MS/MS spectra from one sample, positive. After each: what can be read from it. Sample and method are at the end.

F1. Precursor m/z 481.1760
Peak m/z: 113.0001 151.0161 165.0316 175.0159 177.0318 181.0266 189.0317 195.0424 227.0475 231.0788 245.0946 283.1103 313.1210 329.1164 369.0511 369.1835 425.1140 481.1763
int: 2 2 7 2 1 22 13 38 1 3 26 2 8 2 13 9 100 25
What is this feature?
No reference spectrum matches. Candidate ion formulas, none certain: C20H35O9P2+ (100% of fragment height); C25H31NaO6P+ (100% of fragment height). Neutral losses: C4H8 to 425.1140. Retention time: 311 s.

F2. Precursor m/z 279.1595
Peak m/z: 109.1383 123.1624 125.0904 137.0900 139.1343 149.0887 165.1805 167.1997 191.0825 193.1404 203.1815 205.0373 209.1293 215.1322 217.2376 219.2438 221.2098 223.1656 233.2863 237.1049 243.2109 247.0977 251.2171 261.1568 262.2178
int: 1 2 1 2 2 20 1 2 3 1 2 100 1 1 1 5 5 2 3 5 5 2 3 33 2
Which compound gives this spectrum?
The ion is C16H23O4+. This scan alone may not settle the call. Some main peaks are unassigned, so the spectrum may be mixed. Retention time: 315 s.

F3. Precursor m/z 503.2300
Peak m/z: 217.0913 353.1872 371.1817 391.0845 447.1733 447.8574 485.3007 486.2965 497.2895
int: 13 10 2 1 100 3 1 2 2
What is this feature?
Tentative composition C28H31N4O5+. This scan alone may not settle the call. Retention time: 322 s.

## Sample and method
Instrument: LTQ Velos ETD
Run type: pooled QC
Method: LC-MS/MS lipidomics, positive mode
Study: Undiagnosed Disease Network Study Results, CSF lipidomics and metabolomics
